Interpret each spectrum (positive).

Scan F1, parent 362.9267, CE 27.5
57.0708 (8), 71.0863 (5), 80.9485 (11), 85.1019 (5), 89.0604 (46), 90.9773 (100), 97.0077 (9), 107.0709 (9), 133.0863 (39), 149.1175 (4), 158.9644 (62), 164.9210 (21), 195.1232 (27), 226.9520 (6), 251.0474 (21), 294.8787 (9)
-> Likely salt cluster ion: C5H5O10Na6+. The spectrum may be mixed. Observed at 2.5 min.

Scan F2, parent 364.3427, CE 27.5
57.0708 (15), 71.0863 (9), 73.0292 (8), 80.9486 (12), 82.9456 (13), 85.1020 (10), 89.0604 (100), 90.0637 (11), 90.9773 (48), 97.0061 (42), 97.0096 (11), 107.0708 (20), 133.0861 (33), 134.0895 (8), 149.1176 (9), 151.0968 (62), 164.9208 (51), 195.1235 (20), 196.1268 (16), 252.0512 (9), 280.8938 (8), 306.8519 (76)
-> Tentatively 2-[2-(2-tetradecoxyethoxy)ethoxy]ethanol, CCCCCCCCCCCCCCOCCOCCOCCO or a related isomer (C20H42O4, [M+NH4]+). Some main peaks are unassigned, so the spectrum may be mixed. The spectrum may be mixed. Observed at 2.6 min.

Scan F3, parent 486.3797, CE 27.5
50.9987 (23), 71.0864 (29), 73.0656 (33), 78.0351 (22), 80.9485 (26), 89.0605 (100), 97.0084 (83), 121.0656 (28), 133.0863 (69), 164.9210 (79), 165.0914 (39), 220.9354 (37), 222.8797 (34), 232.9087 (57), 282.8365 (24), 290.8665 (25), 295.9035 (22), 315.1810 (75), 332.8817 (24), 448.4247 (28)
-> Best ion formula, uncertain: C27H52NO6+. This scan alone may not settle the call. Some main peaks are unassigned, so the spectrum may be mixed. Observed at 2.5 min.

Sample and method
Organism or sample type: Homo sapiens
Mass spectrometer: Thermo Q Exactive Orbitrap
Preparation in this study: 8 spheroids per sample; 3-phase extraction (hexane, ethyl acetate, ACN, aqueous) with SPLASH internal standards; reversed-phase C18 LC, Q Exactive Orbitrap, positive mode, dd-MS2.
Sample: method: ACN phase; reversed phase C18; positive mode; time: day 6; strain: TERT-hWA; material: Adipocyte spheroids; treatment: adipogenic differentiation cocktail; extract: ACN phase
Data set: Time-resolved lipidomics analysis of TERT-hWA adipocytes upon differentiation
